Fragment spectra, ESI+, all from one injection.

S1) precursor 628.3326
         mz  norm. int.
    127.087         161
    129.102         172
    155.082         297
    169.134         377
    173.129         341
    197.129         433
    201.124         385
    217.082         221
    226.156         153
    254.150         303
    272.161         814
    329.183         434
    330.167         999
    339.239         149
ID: Low-mass fragments fit 173.129 C8H17N2O2+, 169.134 C9H17N2O+, 155.082 C7H11N2O2+, 127.087 C6H11N2O+. RT 144 s.

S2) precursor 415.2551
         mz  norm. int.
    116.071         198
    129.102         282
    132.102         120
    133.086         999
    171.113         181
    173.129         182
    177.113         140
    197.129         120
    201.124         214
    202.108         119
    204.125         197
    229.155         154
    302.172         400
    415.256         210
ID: Candidate ion formulas, none certain: C19H35N4O6+, score 0.59. Top candidate: [M+H]+ of C19H34N4O6. Under C19H35N4O6+: peaks explained: 302.172 C13H24N3O5+, 229.155 C11H21N2O3+, 202.108 C9H16NO4+, 201.124 C9H17N2O3+, 197.129 C10H17N2O2+, 177.113 C8H17O4+, 173.129 C8H17N2O2+, 171.113 C8H15N2O2+, 133.086 C6H13O3+, 132.102 C6H14NO2+, 116.071 C5H10NO2+. RT 144 s.

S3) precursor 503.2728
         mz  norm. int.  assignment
    110.071          48   C5H8N3+
    120.081          55   C8H10N+
    129.102          75
    132.102         151 C6H14NO2+
    197.129         176 C10H17N2O2+
    215.139         340 C10H19N2O3+
    223.144          40 C12H19N2O2+
    243.134         999 C11H19N2O4+
    244.138          76
    259.093          41 C10H15N2O6+
    261.145          51 C11H21N2O5+
    372.177          86 C16H26N3O7+
    420.250          47
    468.271          63
ID: Tentatively CC(C)CC(N)C(=O)NC(CCC(=O)O)C(=O)NC(CCC(=O)O)C(=O)NC(CC(C)C)C(=O)O or a related isomer (C22H38N4O9, [M+H]+). RT 145 s.
Chance of each structure for C22H38N4O9 [M+H]+: 0.15 CC(C)CC(N)C(=O)NC(CCC(=O)O)C(=O)NC(CCC(=O)O)C(=O)NC(CC(C)C)C(=O)O; 0.85 none of these

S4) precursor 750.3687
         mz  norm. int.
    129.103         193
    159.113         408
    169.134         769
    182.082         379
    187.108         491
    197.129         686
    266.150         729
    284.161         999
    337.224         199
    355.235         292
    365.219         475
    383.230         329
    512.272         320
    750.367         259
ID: Low-mass fragments fit 169.134 C9H17N2O+, 159.113 C7H15N2O2+. RT 146 s.

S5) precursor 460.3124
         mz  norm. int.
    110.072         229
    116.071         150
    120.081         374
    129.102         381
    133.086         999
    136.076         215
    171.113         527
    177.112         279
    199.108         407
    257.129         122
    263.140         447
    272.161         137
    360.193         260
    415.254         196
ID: Ion formula probably C20H46NO10+. This scan alone may not settle the call. Much of the strong signal is not assigned to this ion. RT 146 s.

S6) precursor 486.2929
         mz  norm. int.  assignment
    110.071         180   C5H8N3+
    120.081         201   C8H10N+
    129.102         308
    136.076         186  C8H10NO+
    166.087         265 C9H12NO2+
    171.077         385 C7H11N2O3+
    211.144         999 C11H19N2O2+
    227.140         235 C11H19N2O3+
    231.113         301 C13H15N2O2+
    277.119         351
    284.161         857 C13H22N3O4+
    369.250         386 C18H33N4O4+
    373.209         928 C16H29N4O6+
    486.294         373 C22H40N5O7+ (precursor)
ID: C22H40N5O7+; most likely C22H39N5O7 as [M+H]+. No structure assigned. RT 147 s.

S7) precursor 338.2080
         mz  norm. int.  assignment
    120.081          20
    128.071         127 C6H10NO2+
    167.155         999 C10H19N2+
    168.158          59
    195.149         783 C11H19N2O+
    196.153          58
    223.145         827 C12H19N2O2+
    224.148          69
    241.155         107 C12H21N2O3+ loss of C5H7NO
    338.208          58 C17H28N3O4+ (precursor)
ID: C17H28N3O4+; most likely C17H27N3O4 as [M+H]+. No structure assigned. RT 148 s.

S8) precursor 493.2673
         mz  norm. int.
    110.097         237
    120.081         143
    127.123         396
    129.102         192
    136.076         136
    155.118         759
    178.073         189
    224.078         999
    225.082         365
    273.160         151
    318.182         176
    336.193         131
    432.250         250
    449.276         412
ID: Neutral losses: CO2 to 449.276. Low-mass fragments fit 155.118 C8H15N2O+, 136.076 C8H10NO+, 127.123 C7H15N2+, 120.081 C8H10N+, 110.097 C7H12N+. RT 150 s.

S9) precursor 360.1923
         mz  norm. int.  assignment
    116.071         145 C5H10NO2+
    120.081         271   C8H10N+
    132.102          75 C6H14NO2+
    183.113         140 C9H15N2O2+
    201.124         308 C9H17N2O3+
    213.124         893 C10H17N2O3+
    214.127          56
    217.134         999 C13H17N2O+
    218.137          69
    229.119         307 C10H17N2O4+
    245.129         481 C14H17N2O2+
    247.129         320
    263.139         216 C14H19N2O3+ loss of C5H7NO
    360.192         160 C19H26N3O4+ (precursor)
ID: [M+H]+ of C19H25N3O4; probably Phe-Pro-Pro, NC(Cc1ccccc1)C(=O)N1CCCC1C(=O)N1CCCC1C(=O)O or a near isomer. Class: Polypeptides. RT 151 s.
Chance of each structure for C19H25N3O4 [M+H]+: 0.74 Phe-Pro-Pro, NC(Cc1ccccc1)C(=O)N1CCCC1C(=O)N1CCCC1C(=O)O; 0.06 Pro-Phe-Pro, O=C(NC(Cc1ccccc1)C(=O)N1CCCC1C(=O)O)C1CCCN1; 0.20 none of these

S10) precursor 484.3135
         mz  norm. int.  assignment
    110.072         137   C5H8N3+
    120.081         113   C8H10N+
    129.102         534
    132.102         131 C6H14NO2+
    136.076         186  C8H10NO+
    183.149         166 C10H19N2O+
    222.124         280 C11H16N3O2+
    240.135         859 C11H18N3O3+
    245.186         284 C12H25N2O3+
    325.224         191 C16H29N4O3+
    335.208         436 C17H27N4O3+
    353.219         999 C17H29N4O4+
    354.222         124
    484.314         422 C23H42N5O6+ (precursor)
ID: C23H42N5O6+; most likely C23H41N5O6 as [M+H]+. No structure assigned. RT 153 s.

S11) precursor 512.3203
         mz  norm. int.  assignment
    110.072          31   C5H8N3+
    115.087          24 C5H11N2O+
    116.071          53 C5H10NO2+
    120.081          28   C8H10N+
    129.102          37
    156.113          30 C7H14N3O+
    158.093          59 C6H12N3O2+
    175.119         180 C6H15N4O2+
    197.129          27 C10H17N2O2+
    213.124         100 C10H17N2O3+
    214.127          61
    271.177          78 C12H23N4O3+
    287.137          22 C13H21NO6+•
    512.320         999 C23H42N7O6+ (precursor)
ID: C23H42N7O6+; most likely C23H41N7O6 as [M+H]+. No structure assigned. RT 155 s.

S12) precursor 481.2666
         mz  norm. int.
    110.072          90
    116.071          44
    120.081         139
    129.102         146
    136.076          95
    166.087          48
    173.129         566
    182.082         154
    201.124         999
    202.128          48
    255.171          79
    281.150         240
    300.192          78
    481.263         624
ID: Low-mass fragments fit 173.129 C8H17N2O2+, 136.076 C8H10NO+, 120.081 C8H10N+, 110.072 C5H8N3+. Candidate ion formulas, none certain: C23H37N4O7+, score 0.13. RT 156 s.

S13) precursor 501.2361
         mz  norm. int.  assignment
    110.071          93   C5H8N3+
    120.081          71   C8H10N+
    129.102         185
    132.081         239   C9H10N+
    136.076          74  C8H10NO+
    197.128          53 C10H17N2O2+
    201.139         999 C13H17N2+
    202.142         102
    215.140          73 C10H19N2O3+
    229.134         595 C14H17N2O+
    257.114         224 C11H17N2O5+
    257.129         670 C15H17N2O2+
    258.132          78
    404.182          57 C20H26N3O6+ loss of C5H7NO
ID: Ion formula probably C25H33N4O7+. RT 156 s.

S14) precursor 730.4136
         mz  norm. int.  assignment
    118.086          26
    120.081          18
    127.087          17
    129.102          31
    143.081          17
    155.082          19
    171.077          26
    245.129          18
    589.332          56 C27H46N6NaO7+
    633.358          42 C29H50N6NaO8+ loss of C5H7NO
    686.386         678
    687.389         155
    712.399          17
    730.412         999 C34H57N7NaO9+ (precursor)
ID: [M+Na]+ of C34H57N7O9; probably CC(C)C(NC(=O)C(NC(=O)C1CCCN1C(=O)C(N)C(C)O)C(C)C)C(=O)NC(C(=O)N1CCCC1C(=O)N1CCCC1C(=O)O)C(C)C or a near isomer. This ion alone may not settle the call. RT 159 s.

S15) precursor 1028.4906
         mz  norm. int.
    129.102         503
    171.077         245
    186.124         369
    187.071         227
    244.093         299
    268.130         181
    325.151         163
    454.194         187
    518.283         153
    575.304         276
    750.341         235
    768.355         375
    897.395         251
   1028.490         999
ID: Low-mass fragments fit 171.077 C7H11N2O3+. RT 160 s.

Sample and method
Species: Variovorax sp. GV004
Instrument: Q Exactive
Study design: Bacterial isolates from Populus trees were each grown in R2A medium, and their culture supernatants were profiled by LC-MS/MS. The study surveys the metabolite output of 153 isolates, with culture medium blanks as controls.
Run details: material: culture supernatant; strain: Variovorax sp. GV004; medium: R2A; extract: methanol-water (1:1); method: C18 reverse phase, positive mode, Q Exactive
Dataset: Populus trees 153 microbial isolates
Tags: Populus tree, Plant-microbiome
